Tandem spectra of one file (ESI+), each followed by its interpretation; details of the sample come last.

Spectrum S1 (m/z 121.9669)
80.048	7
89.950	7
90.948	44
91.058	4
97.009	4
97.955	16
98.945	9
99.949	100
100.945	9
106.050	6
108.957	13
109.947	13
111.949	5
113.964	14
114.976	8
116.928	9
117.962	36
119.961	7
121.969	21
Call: Likely inorganic or metal-containing ion. Confidence 0.80. RT 3.6 min.

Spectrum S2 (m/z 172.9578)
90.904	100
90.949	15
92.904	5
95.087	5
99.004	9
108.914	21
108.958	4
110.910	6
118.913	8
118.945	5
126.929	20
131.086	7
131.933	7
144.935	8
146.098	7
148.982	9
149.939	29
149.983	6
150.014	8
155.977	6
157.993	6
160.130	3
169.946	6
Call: Likely inorganic or metal-containing ion. Confidence 0.80. RT 3.5 min.

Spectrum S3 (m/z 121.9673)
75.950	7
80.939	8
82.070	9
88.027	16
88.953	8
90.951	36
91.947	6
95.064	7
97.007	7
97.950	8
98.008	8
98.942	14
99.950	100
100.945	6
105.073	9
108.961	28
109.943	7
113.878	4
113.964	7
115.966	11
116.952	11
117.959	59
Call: Likely inorganic or metal-containing ion. Confidence 0.80. RT 3.6 min.

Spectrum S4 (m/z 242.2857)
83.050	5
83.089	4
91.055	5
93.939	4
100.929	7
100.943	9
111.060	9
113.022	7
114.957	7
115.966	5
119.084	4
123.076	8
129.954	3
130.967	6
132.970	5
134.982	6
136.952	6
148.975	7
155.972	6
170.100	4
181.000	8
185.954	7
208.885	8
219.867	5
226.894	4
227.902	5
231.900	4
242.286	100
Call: Tentative composition C16H36N+. This scan alone may not settle the call. RT 3.5 min.

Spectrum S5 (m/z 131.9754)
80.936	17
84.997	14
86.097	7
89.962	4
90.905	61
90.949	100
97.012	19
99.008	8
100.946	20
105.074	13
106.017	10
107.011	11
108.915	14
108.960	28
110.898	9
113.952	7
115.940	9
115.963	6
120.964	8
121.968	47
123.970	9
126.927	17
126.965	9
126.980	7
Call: Likely inorganic or metal-containing ion. Confidence 0.80. RT 3.5 min.

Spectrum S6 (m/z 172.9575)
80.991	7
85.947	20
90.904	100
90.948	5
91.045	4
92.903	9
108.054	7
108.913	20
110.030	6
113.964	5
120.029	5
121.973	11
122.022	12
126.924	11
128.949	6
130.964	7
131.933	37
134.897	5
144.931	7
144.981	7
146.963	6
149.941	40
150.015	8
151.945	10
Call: Likely inorganic or metal-containing ion. Confidence 0.80. RT 3.6 min.

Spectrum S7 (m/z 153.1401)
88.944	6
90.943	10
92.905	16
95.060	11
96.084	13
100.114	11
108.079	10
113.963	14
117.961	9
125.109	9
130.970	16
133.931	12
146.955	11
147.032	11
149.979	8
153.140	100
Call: Tentative composition C9H17N2+. This scan alone may not settle the call. RT 3.7 min.

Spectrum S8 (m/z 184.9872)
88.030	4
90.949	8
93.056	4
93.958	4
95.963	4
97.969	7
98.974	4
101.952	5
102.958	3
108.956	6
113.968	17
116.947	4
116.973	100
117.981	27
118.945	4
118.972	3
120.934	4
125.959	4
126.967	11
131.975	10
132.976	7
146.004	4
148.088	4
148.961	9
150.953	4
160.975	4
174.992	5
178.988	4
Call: Likely inorganic or metal-containing ion. This scan alone may not settle the call. Confidence 0.74. RT 3.7 min.

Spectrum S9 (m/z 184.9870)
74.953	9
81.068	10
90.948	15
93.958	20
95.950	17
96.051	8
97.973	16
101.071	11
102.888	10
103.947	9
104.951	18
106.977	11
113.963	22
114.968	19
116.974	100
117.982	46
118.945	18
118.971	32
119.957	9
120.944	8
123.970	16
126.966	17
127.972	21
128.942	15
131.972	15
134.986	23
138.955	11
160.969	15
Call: Likely inorganic or metal-containing ion. This scan alone may not settle the call. Confidence 0.77. RT 3.7 min.

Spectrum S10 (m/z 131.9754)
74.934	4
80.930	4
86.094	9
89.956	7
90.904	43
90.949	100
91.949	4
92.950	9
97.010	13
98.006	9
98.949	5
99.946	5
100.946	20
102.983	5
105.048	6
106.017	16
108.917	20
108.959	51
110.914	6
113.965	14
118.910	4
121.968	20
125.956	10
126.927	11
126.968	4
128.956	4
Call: Likely inorganic or metal-containing ion. Confidence 0.80. RT 3.5 min.

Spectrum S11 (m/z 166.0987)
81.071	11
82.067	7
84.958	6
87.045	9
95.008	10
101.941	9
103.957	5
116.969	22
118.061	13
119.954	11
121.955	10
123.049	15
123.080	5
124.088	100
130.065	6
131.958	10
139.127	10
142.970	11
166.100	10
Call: Precursor loses C2H2O to 124.088. RT 3.8 min.

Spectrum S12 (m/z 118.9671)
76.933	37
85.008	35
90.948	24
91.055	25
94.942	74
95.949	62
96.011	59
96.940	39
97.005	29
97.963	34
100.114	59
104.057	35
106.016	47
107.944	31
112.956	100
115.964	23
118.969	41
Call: Likely inorganic or metal-containing ion. This scan alone may not settle the call. Confidence 0.78. RT 3.7 min.

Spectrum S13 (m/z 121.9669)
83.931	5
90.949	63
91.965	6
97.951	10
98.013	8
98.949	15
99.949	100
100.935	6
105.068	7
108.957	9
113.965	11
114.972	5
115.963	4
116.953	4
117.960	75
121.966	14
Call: Likely inorganic or metal-containing ion. Confidence 0.80. RT 3.5 min.

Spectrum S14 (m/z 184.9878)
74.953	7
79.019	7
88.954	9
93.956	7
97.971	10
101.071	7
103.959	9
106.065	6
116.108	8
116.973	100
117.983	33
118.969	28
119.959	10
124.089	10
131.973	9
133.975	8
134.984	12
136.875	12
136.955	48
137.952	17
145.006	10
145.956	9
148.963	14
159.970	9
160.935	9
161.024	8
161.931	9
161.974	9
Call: Likely inorganic or metal-containing ion. This scan alone may not settle the call. Confidence 0.78. RT 3.7 min.

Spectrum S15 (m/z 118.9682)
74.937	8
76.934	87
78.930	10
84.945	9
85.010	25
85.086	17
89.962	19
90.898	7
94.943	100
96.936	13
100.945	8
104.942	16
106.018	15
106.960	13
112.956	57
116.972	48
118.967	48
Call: Likely inorganic or metal-containing ion. Confidence 0.80. RT 3.6 min.

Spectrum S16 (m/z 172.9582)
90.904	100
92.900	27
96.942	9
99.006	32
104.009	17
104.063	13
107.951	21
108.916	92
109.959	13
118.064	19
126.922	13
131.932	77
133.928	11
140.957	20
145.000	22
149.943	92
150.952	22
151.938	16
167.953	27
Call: Likely inorganic or metal-containing ion. Confidence 0.80. RT 3.5 min.

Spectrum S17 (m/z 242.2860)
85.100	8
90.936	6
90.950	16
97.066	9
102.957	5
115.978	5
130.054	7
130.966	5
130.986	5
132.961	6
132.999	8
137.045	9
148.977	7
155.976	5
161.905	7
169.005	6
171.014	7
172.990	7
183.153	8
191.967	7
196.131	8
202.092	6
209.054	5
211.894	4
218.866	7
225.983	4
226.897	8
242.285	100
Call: Tentative composition C16H36N+. This scan alone may not settle the call. RT 3.5 min.

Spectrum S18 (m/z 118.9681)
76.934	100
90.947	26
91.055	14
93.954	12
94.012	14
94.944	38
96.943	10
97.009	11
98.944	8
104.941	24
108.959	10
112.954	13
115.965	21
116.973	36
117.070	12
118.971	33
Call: Likely inorganic or metal-containing ion. Confidence 0.80. RT 3.6 min.

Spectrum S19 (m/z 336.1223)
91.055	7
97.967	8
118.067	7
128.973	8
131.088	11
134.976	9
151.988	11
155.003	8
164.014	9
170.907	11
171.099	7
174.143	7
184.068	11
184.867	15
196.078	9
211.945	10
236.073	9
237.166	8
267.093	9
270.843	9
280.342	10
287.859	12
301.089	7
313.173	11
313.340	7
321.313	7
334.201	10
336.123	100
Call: Ion formula C18H19NNaO4+; adduct and structure open. This ion alone may not settle the call. RT 3.8 min.

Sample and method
Mass spectrometer: maXis
Run type: blank
Title: Heart sections from Trypanosoma cruzi-infected mice
MassIVE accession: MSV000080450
